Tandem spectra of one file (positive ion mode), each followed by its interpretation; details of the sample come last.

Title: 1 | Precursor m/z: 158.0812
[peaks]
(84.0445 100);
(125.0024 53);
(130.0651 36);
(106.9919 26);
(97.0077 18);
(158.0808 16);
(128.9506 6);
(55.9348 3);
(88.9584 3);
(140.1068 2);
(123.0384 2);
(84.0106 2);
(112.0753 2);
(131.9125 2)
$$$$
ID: Composition C7H12NO3+; not identified further. This scan alone may not settle the call. Much of the strong signal is not assigned to this ion. Observed at 1.0 min.

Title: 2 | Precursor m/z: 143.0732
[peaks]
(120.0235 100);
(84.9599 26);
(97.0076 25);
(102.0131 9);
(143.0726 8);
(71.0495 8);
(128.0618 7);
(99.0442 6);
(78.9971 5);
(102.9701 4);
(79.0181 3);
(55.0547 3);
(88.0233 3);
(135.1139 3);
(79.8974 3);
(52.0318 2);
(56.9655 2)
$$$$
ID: No confident formula. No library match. Observed at 0.9 min.

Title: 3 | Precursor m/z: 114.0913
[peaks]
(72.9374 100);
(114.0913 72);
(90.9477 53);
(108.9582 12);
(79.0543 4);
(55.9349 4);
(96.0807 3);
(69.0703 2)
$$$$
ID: Tentative composition C6H12NO+. Much of the strong signal is not assigned to this ion. Observed at 0.9 min.

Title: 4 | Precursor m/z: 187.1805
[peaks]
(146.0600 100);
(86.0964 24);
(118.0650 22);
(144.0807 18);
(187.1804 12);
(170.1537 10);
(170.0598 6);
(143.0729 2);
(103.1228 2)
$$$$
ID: Tentative composition C10H23N2O+. This scan alone may not settle the call. Much of the strong signal is not assigned to this ion. Observed at 0.9 min.

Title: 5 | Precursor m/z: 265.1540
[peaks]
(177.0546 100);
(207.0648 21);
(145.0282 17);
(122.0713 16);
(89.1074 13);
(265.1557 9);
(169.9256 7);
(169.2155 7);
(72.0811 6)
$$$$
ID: Tentatively Feruloylputrescine, COc1cc(C=CC(=O)NCCCCN)ccc1O (C14H20N2O3, [M+H]+). Observed at 0.9 min.
Possible structures for C14H20N2O3 [M+H]+ (probability): Feruloylputrescine, COc1cc(C=CC(=O)NCCCCN)ccc1O 61% | 4,4-diamino-1-(4-hydroxy-3-methoxyphenyl)hept-1-en-3-one, CCCC(N)(N)C(=O)C=Cc1ccc(O)c(OC)c1 4% | not listed 35%
Annotated peaks: 265.1557: C14H21N2O3+ precursor | 177.0546: C10H9O3+ loss of C4H12N2 | 145.0282: C9H5O2+ | 89.1074: C4H13N2+ | 72.0811: C4H10N+

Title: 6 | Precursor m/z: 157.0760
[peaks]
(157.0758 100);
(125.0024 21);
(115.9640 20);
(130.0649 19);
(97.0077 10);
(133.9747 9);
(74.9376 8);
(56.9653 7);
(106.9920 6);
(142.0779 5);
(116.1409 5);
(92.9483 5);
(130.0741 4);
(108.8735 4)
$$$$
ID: Tentative composition C10H9N2+. Observed at 0.9 min.

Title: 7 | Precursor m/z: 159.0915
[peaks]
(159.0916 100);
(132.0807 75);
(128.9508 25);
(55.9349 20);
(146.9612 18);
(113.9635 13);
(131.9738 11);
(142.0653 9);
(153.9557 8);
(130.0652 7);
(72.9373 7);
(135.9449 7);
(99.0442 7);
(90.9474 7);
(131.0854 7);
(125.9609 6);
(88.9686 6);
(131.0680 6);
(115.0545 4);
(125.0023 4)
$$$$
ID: Composition C10H11N2+; not identified further. Observed at 0.9 min.

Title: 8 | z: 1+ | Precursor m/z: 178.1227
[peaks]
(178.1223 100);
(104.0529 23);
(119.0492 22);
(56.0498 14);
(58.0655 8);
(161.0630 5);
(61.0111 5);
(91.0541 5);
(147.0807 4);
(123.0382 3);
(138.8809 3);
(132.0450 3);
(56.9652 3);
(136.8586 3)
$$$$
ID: Tentative composition C11H16NO+. Observed at 0.9 min.
Annotated peaks: 178.1223: C11H16NO+ precursor | 147.0807: C10H11O+ loss of CH5N | 119.0492: C8H7O+ loss of C3H9N | 91.0541: C7H7+ loss of C4H9NO | 58.0655: C3H8N+ | 56.0498: C3H6N+

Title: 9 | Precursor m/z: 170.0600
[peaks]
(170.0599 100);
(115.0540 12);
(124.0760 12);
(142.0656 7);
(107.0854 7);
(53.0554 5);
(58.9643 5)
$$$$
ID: Composition C11H8NO+; not identified further. Observed at 0.9 min.

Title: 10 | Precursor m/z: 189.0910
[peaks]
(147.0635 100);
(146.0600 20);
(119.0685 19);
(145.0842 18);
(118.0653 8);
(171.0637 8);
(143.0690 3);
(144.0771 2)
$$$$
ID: Likely siloxane background ion. Observed at 0.9 min.

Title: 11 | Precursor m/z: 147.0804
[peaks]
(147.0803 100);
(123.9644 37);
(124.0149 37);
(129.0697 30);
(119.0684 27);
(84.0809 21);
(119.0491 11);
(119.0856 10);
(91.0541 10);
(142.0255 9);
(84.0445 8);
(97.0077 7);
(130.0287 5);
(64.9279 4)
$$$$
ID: Precursor loses H2O to 129.0697, CO to 119.0856, C2H4 to 119.0491. Small ions: 129.0697 C10H9+, 119.0856 C9H11+, 91.0541 C7H7+, 84.0809 C5H10N+. No confident formula. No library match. Observed at 0.9 min.

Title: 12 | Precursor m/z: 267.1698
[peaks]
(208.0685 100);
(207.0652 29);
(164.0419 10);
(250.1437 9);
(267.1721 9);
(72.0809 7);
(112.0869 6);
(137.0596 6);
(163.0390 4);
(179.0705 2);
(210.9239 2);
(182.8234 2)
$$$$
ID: Composition C14H23N2O3+; not identified further. This scan alone may not settle the call. Much of the strong signal is not assigned to this ion. Observed at 1.0 min.

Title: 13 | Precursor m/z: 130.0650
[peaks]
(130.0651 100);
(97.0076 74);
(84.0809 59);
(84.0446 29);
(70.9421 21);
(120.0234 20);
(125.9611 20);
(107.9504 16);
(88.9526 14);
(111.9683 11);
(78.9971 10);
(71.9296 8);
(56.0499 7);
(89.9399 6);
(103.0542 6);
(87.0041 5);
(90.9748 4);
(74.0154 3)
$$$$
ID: Tentative composition C9H8N+. This scan alone may not settle the call. Much of the strong signal is not assigned to this ion. Observed at 0.9 min.

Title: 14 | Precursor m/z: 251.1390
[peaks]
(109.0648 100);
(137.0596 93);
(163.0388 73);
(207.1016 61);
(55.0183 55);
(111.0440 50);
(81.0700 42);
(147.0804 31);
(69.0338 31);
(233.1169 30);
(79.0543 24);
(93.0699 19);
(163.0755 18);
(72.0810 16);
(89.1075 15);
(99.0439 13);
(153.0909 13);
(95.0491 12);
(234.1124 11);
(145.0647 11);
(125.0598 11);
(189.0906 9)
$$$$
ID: Tentatively Caffeoyl putrescin, NCCCCNC(=O)C=Cc1ccc(O)c(O)c1 (C13H18N2O3, [M+H]+). Likely class: Cinnamic acids and derivatives. Observed at 1.0 min.
Possible structures for C13H18N2O3 [M+H]+ (probability): Caffeoyl putrescin, NCCCCNC(=O)C=Cc1ccc(O)c(O)c1 57% | 4,4-diamino-1-(3,4-dihydroxyphenyl)hept-1-en-3-one, CCCC(N)(N)C(=O)C=Cc1ccc(O)c(O)c1 8% | 4,7-diamino-1-(3,4-dihydroxyphenyl)hept-1-en-3-one, NCCCC(N)C(=O)C=Cc1ccc(O)c(O)c1 5% | N-(1-aminobutyl)-3-(3,4-dihydroxyphenyl)prop-2-enamide, CCCC(N)NC(=O)C=Cc1ccc(O)c(O)c1 4% | 6,6-diamino-1-(3,4-dihydroxyphenyl)-4-methylhex-1-en-3-one, CC(CC(N)N)C(=O)C=Cc1ccc(O)c(O)c1 3% | not listed 23%
Annotated peaks: 234.1124: C13H16NO3+ loss of NH3 | 207.1016: C12H15O3+ loss of CH4N2 | 189.0906: C12H13O2+ loss of CH6N2O | 163.0755: C10H11O2+ loss of C3H8N2O | 163.0388: C9H7O3+ loss of C4H12N2 | 153.0909: C9H13O2+ loss of C4H6N2O | 147.0804: C10H11O+ | 145.0647: C10H9O+ | 137.0596: C8H9O2+ | 125.0598: C7H9O2+ | 111.0440: C6H7O2+ | 109.0648: C7H9O+ | 99.0439: C5H7O2+ | 95.0491: C6H7O+ | 93.0699: C7H9+ | 89.1075: C4H13N2+ | 81.0700: C6H9+ | 79.0543: C6H7+ | 72.0810: C4H10N+ | 69.0338: C4H5O+ | 55.0183: C3H3O+

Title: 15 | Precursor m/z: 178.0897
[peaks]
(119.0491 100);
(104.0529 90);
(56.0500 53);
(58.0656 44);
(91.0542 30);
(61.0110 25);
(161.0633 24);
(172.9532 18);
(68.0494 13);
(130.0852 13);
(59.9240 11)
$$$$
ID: Likely Methionine ethyl ester, CCOC(=O)C(N)CCSC (C7H15NO2S, [M+H]+). Likely class: Carboxylic acids and derivatives. Observed at 1.0 min.
Possible structures for C7H15NO2S [M+H]+ (probability): Methionine ethyl ester, CCOC(=O)C(N)CCSC 83% | not listed 17%
Annotated peaks: 161.0633: C7H13O2S+ loss of NH3 | 104.0529: C4H10NS+ from *C(N)CCSC | 91.0542: C7H7+ loss of H9NO2S | 68.0494: C4H6N+ | 61.0110: C2H5S+ | 58.0656: C3H8N+ | 56.0500: C3H6N+

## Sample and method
Source given for the study: environmental samples
Instrument: Q Exactive
Sample: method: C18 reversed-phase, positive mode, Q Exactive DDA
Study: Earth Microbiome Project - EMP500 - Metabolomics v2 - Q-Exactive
